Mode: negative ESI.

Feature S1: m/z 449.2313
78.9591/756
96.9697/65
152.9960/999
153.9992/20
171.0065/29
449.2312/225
Tentatively the lipid LPA 18:2;O (C21H39O8P, [M-H]-). (p = 0.94). Collision energy 27.5.
Fragment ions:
  78.9591: O3P-
  96.9697: H2O4P-
  152.9960: C3H6O5P-
  449.2312: precursor

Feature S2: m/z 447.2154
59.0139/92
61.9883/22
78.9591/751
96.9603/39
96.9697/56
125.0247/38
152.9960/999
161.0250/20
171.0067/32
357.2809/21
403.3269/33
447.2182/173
Probably LPA 18:3;O, C21H37O8P, as [M-H]-. (p = 0.80). Collision energy 27.5.
Fragment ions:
  59.0139: C2H3O2-
  78.9591: O3P-
  96.9697: H2O4P-
  152.9960: C3H6O5P-
  447.2182: precursor

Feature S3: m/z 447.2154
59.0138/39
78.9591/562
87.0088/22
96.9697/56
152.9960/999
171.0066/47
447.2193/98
Probably LPA 18:3;O, C21H37O8P, as [M-H]-. (p = 0.80). Collision energy 27.5.
Fragment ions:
  78.9591: O3P-
  96.9697: H2O4P-
  152.9960: C3H6O5P-
  171.0066: C3H8O6P-
  447.2193: precursor

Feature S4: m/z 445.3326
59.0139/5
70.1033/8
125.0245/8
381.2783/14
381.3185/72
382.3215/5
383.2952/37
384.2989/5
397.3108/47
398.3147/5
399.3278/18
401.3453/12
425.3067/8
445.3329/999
The ion is C28H45O4-. Collision energy 27.5.

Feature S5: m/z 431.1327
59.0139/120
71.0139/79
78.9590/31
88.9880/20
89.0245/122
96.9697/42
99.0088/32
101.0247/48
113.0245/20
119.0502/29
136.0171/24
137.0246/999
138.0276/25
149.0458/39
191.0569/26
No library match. Tentative formulas, best first: C15H28O12P- 0.68. If C15H28O12P-: peaks explained: 137.0246 C7H5O3-, 101.0247 C4H5O3-, 96.9697 H2O4P-, 89.0245 C3H5O3-, 71.0139 C3H3O2-, 59.0139 C2H3O2-. Collision energy 27.5.

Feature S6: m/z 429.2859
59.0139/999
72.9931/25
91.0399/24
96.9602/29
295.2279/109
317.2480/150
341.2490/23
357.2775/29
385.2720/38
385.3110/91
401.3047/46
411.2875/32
Best ion formula, uncertain: C23H41O7-. (p = 0.53). Collision energy 27.5.
Fragment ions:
  59.0139: C2H3O2-
  295.2279: C18H31O3- (C5H10O4 lost)

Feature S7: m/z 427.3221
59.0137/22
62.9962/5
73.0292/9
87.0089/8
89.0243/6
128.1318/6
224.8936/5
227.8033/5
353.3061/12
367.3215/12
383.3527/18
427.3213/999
Ion C28H43O3-, likely [M-H]- of C28H44O3; structure open. Collision energy 27.5.

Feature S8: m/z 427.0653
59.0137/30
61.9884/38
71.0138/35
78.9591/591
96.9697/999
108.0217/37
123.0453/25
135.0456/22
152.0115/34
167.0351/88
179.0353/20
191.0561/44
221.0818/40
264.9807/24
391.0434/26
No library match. Tentative formulas, best first: C14H20O13P- 0.61. Top candidate: [M-H]- of C14H21O13P. If C14H20O13P-: fragment formulas: 221.0818 C12H13O4-, 191.0561 C7H11O6-, 167.0351 C8H7O4-, 96.9697 H2O4P-, 78.9591 O3P-. Collision energy 27.5.

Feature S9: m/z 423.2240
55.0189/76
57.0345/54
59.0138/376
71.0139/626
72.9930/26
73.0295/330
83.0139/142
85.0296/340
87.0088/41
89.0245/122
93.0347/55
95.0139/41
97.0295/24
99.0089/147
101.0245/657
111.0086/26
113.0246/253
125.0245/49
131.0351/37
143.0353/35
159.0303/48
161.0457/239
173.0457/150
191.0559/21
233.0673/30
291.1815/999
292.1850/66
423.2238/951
[M-H]- of C19H36O10; a weak lead is CCCCCCCCOC1OC(COC2OCC(O)C(O)C2O)C(O)C(O)C1O or something close to it. Class: Fatty Acyls. (p = 0.70). Collision energy 27.5.
Fragment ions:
  55.0189: C3H3O-
  57.0345: C3H5O-
  59.0138: C2H3O2-
  71.0139: C3H3O2-
  73.0295: C3H5O2-
  83.0139: C4H3O2-
  85.0296: C4H5O2-
  87.0088: C3H3O3-
  89.0245: C3H5O3-
  93.0347: C6H5O-
  95.0139: C5H3O2-
  99.0089: C4H3O3-
  101.0245: C4H5O3-
  113.0246: C5H5O3-
  125.0245: C6H5O3-
  159.0303: C6H7O5-
  161.0457: C6H9O5-
  173.0457: C7H9O5-
  291.1815: C14H27O6- (C5H8O4 lost)
  423.2238: precursor

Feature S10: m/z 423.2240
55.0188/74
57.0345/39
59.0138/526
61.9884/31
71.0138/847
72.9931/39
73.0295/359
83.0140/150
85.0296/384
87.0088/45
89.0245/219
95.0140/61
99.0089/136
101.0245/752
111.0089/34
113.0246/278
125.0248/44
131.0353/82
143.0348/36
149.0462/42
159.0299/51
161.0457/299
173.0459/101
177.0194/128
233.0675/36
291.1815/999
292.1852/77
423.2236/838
[M-H]- of C19H36O10; a weak lead is CCCCCCCCOC1OC(COC2OCC(O)C(O)C2O)C(O)C(O)C1O or something close to it. Class: Fatty Acyls. (p = 0.70). Collision energy 27.5.
Fragment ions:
  55.0188: C3H3O-
  59.0138: C2H3O2-
  71.0138: C3H3O2-
  73.0295: C3H5O2-
  83.0140: C4H3O2-
  85.0296: C4H5O2-
  87.0088: C3H3O3-
  89.0245: C3H5O3-
  95.0140: C5H3O2-
  99.0089: C4H3O3-
  101.0245: C4H5O3-
  113.0246: C5H5O3-
  125.0248: C6H5O3-
  131.0353: C5H7O4-
  149.0462: C5H9O5-
  159.0299: C6H7O5-
  161.0457: C6H9O5-
  173.0459: C7H9O5-
  177.0194: C9H5O4-
  291.1815: C14H27O6- (C5H8O4 lost)
  423.2236: precursor

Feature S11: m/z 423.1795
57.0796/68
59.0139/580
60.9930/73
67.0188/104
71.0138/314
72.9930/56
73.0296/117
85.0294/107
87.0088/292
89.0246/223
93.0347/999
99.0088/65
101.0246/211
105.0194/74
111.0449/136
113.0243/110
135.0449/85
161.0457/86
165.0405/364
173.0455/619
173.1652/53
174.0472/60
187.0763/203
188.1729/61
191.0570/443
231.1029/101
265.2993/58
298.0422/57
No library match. Tentative formulas, best first: C18H32O9P- 0.87. Top candidate: [M-H]- of C18H33O9P. If C18H32O9P-: assigned ions: 231.1029 C14H15O3-, 191.0570 C7H11O6-, 187.0763 C12H11O2-, 173.0455 C7H9O5-, 165.0405 C5H9O6-, 161.0457 C6H9O5-, 135.0449 C8H7O2-, 113.0243 C5H5O3-, 111.0449 C6H7O2-, 105.0194 C3H5O4-, 101.0246 C4H5O3-, 99.0088 C4H3O3-, 93.0347 C6H5O-, 89.0246 C3H5O3-, 87.0088 C3H3O3-, 85.0294 C4H5O2-, 73.0296 C3H5O2-, 72.9930 C2HO3-, 71.0138 C3H3O2-, 67.0188 C4H3O-, 60.9930 CHO3-, 59.0139 C2H3O2-. Collision energy 27.5.

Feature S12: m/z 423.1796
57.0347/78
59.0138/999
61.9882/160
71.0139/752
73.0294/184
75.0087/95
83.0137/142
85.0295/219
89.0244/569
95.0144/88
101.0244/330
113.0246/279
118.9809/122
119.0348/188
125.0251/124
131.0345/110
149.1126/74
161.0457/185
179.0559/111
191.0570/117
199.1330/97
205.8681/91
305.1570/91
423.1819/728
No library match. Formula: undetermined. Fragments with one fitting formula: 161.0457 C6H9O5-, 125.0251 C6H5O3-, 113.0246 C5H5O3-, 101.0244 C4H5O3-, 95.0144 C5H3O2-, 89.0244 C3H5O3-, 85.0295 C4H5O2-, 83.0137 C4H3O2-, 75.0087 C2H3O3-, 73.0294 C3H5O2-, 71.0139 C3H3O2-, 59.0138 C2H3O2-, 57.0347 C3H5O-. Commonly read as 161.0457 (hexose fragment), 113.0246 (hexuronic acid or hexose fragment), 89.0244 (lactate), though other structures fit. Collision energy 27.5.

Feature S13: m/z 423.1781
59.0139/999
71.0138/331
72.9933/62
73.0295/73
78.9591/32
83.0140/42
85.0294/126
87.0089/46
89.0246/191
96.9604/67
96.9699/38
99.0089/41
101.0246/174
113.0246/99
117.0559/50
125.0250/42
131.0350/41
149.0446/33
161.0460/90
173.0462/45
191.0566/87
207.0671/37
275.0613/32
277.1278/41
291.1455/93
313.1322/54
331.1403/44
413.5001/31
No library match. Tentative formulas, best first: C18H32O9P- 0.28; C20H27N2O8- 0.14. Fragments with one fitting formula: 161.0460 C6H9O5-, 113.0246 C5H5O3-, 101.0246 C4H5O3-, 89.0246 C3H5O3-, 85.0294 C4H5O2-, 73.0295 C3H5O2-, 72.9933 C2HO3-, 71.0138 C3H3O2-, 59.0139 C2H3O2-. Commonly read as 89.0246 (lactate), though other structures fit. Collision energy 27.5.

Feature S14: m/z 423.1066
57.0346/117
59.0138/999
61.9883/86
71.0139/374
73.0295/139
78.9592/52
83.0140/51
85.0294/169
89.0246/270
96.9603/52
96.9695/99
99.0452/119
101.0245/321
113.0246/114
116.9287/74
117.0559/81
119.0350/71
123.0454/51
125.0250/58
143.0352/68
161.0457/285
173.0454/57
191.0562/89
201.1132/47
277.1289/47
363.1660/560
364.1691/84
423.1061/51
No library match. Formula: undetermined. Fragments with one fitting formula: 161.0457 C6H9O5-, 143.0352 C6H7O4-, 125.0250 C6H5O3-, 123.0454 C7H7O2-, 119.0350 C4H7O4-, 117.0559 C5H9O3-, 113.0246 C5H5O3-, 101.0245 C4H5O3-, 99.0452 C5H7O2-, 89.0246 C3H5O3-, 85.0294 C4H5O2-, 83.0140 C4H3O2-, 73.0295 C3H5O2-, 71.0139 C3H3O2-, 59.0138 C2H3O2-, 57.0346 C3H5O-. Commonly read as 161.0457 (hexose fragment), 89.0246 (lactate), though other structures fit. Collision energy 27.5.

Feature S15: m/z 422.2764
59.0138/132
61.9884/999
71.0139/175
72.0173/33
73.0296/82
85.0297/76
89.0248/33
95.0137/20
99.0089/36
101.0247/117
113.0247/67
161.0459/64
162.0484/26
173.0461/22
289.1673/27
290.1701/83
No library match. Tentative formulas, best first: C20H40NO8- 0.77. If C20H40NO8-: fragments: 161.0459 C6H9O5-, 113.0247 C5H5O3-, 101.0247 C4H5O3-, 85.0297 C4H5O2-, 73.0296 C3H5O2-, 71.0139 C3H3O2-, 59.0138 C2H3O2-. Collision energy 27.5.

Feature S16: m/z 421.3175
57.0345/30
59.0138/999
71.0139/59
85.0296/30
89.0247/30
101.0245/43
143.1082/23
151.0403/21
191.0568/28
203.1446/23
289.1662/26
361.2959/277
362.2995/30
Best ion formula, uncertain: C22H45O7-. (p = 0.54). Collision energy 27.5.
Fragment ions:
  59.0138: C2H3O2-
  71.0139: C3H3O2-
  101.0245: C4H5O3-
  361.2959: C20H41O5- (C2H4O2 lost)

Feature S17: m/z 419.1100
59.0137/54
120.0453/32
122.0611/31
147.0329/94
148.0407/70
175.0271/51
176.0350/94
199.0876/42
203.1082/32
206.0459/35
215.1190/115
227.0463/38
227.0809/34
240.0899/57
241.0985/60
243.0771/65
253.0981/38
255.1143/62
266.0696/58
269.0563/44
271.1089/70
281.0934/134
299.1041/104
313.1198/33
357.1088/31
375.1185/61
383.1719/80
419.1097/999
Ion C19H19N2O9-, likely [M-H]- of C19H20N2O9; structure open. (p = 0.76). Collision energy 27.5.
Fragment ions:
  59.0137: C2H3O2-
  120.0453: C7H6NO-
  122.0611: C7H8NO-
  147.0329: C8H5NO2-•
  148.0407: C8H6NO2-
  175.0271: C9H5NO3-•
  176.0350: C9H6NO3-
  199.0876: C12H11N2O-
  203.1082: C13H15O2-
  206.0459: C10H8NO4-
  215.1190: C13H15N2O-
  227.0463: C12H7N2O3- (C7H12O6 lost)
  227.0809: C10H13NO5-•
  241.0985: C14H13N2O2- (C5H6O7 lost)
  243.0771: C13H11N2O3- (C6H8O6 lost)
  253.0981: C15H13N2O2- (C4H6O7 lost)
  255.1143: C15H15N2O2- (C4H4O7 lost)
  266.0696: C15H10N2O3-•
  271.1089: C15H15N2O3- (C4H4O6 lost)
  281.0934: C16H13N2O3- (C3H6O6 lost)
  299.1041: C16H15N2O4- (C3H4O5 lost)
  313.1198: C17H17N2O4- (C2H2O5 lost)
  419.1097: precursor

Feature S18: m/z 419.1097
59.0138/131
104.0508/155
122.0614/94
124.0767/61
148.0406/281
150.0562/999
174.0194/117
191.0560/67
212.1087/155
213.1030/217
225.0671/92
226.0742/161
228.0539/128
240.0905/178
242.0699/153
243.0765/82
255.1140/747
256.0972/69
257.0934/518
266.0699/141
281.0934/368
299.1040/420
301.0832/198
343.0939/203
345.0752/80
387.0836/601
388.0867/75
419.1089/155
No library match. Tentative formulas, best first: C19H19N2O9- 0.90. Top candidate: [M-H]- of C19H20N2O9. If C19H19N2O9-: assigned ions: 387.0836 C18H15N2O8-, 343.0939 C17H15N2O6-, 301.0832 C15H13N2O5-, 299.1040 C16H15N2O4-, 281.0934 C16H13N2O3-, 257.0934 C14H13N2O3-, 255.1140 C15H15N2O2-, 225.0671 C13H9N2O2-, 213.1030 C13H13N2O-, 212.1087 C14H14NO-, 191.0560 C7H11O6-, 150.0562 C8H8NO2-, 148.0406 C8H6NO2-, 124.0767 C7H10NO-, 122.0614 C7H8NO-, 104.0508 C7H6N-, 59.0138 C2H3O2-. Mass differences fit CH4O to 387.0836. Collision energy 27.5.

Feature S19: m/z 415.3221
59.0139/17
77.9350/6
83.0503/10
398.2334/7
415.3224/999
Ion C27H43O3-, likely [M-H]- of C27H44O3; structure open. (p = 0.73). Collision energy 27.5.
Fragment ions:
  59.0139: C2H3O2-
  83.0503: C5H7O-
  415.3224: precursor

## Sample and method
Species named by the depositors: Ilex latifolia
Instrument: Q Exactive
Dataset: Reference metabolome of Ilex latifolia, several tissues, redundant spectra removed
